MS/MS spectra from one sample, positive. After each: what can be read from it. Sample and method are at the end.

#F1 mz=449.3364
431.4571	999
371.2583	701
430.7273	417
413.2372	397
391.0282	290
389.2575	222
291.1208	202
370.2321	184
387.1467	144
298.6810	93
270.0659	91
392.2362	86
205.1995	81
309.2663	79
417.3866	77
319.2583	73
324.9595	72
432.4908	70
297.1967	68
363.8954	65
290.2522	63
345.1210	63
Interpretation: Tentative composition C26H45N2O4+. This scan alone may not settle the call. Some main peaks are unassigned, so the spectrum may be mixed. tR 789 s.

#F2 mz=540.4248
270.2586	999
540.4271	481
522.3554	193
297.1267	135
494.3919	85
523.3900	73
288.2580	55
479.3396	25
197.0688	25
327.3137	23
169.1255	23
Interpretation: Composition C31H58NO6+; not identified further. This scan alone may not settle the call. Some main peaks are unassigned, so the spectrum may be mixed. tR 747 s.

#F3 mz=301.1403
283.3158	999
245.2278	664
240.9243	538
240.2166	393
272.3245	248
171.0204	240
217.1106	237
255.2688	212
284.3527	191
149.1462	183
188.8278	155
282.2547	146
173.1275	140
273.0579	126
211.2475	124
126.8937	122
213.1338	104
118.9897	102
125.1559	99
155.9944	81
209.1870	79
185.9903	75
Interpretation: Tentative composition C16H22NaO4+. This scan alone may not settle the call. tR 874 s.

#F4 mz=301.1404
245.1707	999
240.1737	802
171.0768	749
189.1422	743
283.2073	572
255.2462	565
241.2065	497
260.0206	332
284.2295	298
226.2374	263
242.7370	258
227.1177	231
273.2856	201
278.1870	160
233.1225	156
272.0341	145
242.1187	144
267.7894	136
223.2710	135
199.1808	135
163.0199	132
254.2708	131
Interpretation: Composition C16H22NaO4+; not identified further. This scan alone may not settle the call. tR 706 s.

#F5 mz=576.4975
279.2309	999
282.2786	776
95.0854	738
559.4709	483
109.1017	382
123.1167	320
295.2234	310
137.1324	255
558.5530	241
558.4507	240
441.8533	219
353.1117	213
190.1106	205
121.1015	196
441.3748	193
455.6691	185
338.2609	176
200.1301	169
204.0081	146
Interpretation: Tentative composition C36H66NO4+. Confidence 0.90. tR 713 s.
Peaks:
- 95.0854: C7H11+
- 109.1017: C8H13+
- 121.1015: C9H13+
- 123.1167: C9H15+
- 137.1324: C10H17+
- 279.2309: C18H31O2+
- 282.2786: C18H36NO+
- 559.4709: C36H63O4+ (loss of NH3)

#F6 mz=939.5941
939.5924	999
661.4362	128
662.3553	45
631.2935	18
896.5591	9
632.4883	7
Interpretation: Tentative composition C56H84NaO10+. Another ion of the same compound would help confirm this. tR 788 s.

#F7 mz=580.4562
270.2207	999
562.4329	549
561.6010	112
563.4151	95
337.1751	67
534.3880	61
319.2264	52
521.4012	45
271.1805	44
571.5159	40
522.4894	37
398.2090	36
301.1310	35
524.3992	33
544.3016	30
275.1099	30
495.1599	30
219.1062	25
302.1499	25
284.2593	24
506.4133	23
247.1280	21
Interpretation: Tentative composition C34H62NO6+. This scan alone may not settle the call. Confidence 0.90. tR 746 s.
Peaks:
- 270.2207: C19H28N+
- 319.2264: C20H31O3+

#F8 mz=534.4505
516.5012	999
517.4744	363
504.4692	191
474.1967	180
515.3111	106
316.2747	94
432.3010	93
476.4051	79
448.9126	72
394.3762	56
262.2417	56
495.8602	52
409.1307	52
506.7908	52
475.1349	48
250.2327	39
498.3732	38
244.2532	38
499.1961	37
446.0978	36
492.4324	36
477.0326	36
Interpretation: Tentative composition C33H60NO4+. This scan alone may not settle the call. Some main peaks are unassigned, so the spectrum may be mixed. tR 929 s.

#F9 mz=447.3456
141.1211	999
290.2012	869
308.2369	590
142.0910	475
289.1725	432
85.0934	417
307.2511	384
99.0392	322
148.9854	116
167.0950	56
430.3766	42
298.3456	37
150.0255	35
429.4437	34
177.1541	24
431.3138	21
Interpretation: Tentative composition C28H47O4+. This scan alone may not settle the call. Some main peaks are unassigned, so the spectrum may be mixed. tR 895 s.

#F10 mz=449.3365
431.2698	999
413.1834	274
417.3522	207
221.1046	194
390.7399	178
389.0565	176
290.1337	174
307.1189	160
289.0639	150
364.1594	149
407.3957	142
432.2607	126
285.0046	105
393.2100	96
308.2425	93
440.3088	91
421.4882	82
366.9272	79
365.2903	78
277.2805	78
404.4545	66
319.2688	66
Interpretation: Tentative composition C26H45N2O4+. This scan alone may not settle the call. Some main peaks are unassigned, so the spectrum may be mixed. tR 733 s.

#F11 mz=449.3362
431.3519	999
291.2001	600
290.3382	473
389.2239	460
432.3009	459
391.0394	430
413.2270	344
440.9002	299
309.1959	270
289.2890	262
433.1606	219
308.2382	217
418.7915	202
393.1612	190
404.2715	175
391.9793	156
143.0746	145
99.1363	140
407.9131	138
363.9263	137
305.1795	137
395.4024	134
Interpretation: Tentative composition C26H45N2O4+. This scan alone may not settle the call. Some main peaks are unassigned, so the spectrum may be mixed. tR 847 s.

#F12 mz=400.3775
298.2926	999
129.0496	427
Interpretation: Composition C24H50NO3+; not identified further. This scan alone may not settle the call. Some main peaks are unassigned, so the spectrum may be mixed. tR 830 s.

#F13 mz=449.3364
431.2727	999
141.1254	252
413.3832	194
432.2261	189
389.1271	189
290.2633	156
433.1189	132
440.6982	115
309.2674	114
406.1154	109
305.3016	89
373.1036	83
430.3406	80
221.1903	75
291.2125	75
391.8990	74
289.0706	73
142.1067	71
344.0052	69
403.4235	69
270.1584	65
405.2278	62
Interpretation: Tentative composition C26H45N2O4+. This scan alone may not settle the call. Some main peaks are unassigned, so the spectrum may be mixed. tR 758 s.

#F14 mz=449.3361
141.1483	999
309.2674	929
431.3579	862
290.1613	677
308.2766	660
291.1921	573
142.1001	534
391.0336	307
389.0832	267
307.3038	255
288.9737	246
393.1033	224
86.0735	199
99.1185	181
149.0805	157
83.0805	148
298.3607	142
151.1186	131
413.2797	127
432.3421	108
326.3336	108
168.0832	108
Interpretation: Tentative composition C26H45N2O4+. This scan alone may not settle the call. Some main peaks are unassigned, so the spectrum may be mixed. tR 867 s.

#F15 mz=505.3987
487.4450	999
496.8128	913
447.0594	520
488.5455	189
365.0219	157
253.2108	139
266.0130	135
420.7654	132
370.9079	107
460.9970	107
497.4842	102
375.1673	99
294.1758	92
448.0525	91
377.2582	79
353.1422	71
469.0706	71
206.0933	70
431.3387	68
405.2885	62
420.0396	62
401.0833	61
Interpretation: Tentative composition C30H53N2O4+. This scan alone may not settle the call. Some main peaks are unassigned, so the spectrum may be mixed. tR 895 s.

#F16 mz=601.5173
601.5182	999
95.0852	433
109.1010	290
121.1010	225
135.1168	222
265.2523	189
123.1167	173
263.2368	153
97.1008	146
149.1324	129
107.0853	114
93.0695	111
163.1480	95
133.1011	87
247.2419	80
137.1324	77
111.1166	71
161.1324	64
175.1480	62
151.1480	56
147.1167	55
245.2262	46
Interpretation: Likely formula C39H70O5 ([M+H-H2O]+, ion C39H69O4+). Confidence 0.84. tR 915 s.
Peaks:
- 93.0695: C7H9+
- 95.0852: C7H11+
- 97.1008: C7H13+
- 107.0853: C8H11+
- 109.1010: C8H13+
- 111.1166: C8H15+
- 121.1010: C9H13+
- 123.1167: C9H15+
- 133.1011: C10H13+
- 135.1168: C10H15+
- 137.1324: C10H17+
- 147.1167: C11H15+
- 149.1324: C11H17+
- 151.1480: C11H19+
- 161.1324: C12H17+
- 163.1480: C12H19+
- 175.1480: C13H19+
- 245.2262: C18H29+
- 247.2419: C18H31+
- 263.2368: C18H31O+
- 265.2523: C18H33O+
- 601.5182: C39H69O4+ (precursor)

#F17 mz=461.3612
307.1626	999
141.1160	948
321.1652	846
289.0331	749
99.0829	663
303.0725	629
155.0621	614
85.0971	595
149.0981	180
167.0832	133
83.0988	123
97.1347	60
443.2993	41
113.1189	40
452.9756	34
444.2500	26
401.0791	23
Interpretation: Composition C29H49O4+; not identified further. This scan alone may not settle the call. Some main peaks are unassigned, so the spectrum may be mixed. tR 941 s.

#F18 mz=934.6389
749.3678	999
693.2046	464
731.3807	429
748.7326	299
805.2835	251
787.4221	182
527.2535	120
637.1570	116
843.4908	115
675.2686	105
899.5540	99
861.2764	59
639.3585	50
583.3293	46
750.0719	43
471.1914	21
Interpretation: Tentative composition C56H88NO10+. This scan alone may not settle the call. Some main peaks are unassigned, so the spectrum may be mixed. tR 782 s.

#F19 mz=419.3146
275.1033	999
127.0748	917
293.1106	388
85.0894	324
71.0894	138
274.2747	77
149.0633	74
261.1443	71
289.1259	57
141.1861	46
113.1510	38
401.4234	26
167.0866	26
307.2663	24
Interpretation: Tentative composition C26H43O4+. This scan alone may not settle the call. Some main peaks are unassigned, so the spectrum may be mixed. tR 787 s.

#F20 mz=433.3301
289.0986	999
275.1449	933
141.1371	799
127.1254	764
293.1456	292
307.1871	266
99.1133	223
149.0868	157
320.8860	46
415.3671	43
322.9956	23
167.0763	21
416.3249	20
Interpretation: Tentative composition C27H45O4+. This scan alone may not settle the call. Some main peaks are unassigned, so the spectrum may be mixed. tR 861 s.

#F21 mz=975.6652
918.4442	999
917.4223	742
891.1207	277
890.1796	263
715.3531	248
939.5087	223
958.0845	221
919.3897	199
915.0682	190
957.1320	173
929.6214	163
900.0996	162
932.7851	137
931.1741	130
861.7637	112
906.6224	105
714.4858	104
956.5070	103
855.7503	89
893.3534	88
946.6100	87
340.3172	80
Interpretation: Tentative composition C58H91N2O10+. Another ion of the same compound would help confirm this. Some main peaks are unassigned, so the spectrum may be mixed. tR 783 s.

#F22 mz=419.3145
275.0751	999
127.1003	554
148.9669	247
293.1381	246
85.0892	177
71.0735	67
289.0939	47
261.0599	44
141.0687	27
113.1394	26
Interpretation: Composition C26H43O4+; not identified further. This scan alone may not settle the call. Some main peaks are unassigned, so the spectrum may be mixed. tR 826 s.

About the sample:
Organism or sample type: Homo sapiens
Extract: modified Folch chloroform/methanol
Method: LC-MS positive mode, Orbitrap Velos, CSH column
Material: plasma
Study: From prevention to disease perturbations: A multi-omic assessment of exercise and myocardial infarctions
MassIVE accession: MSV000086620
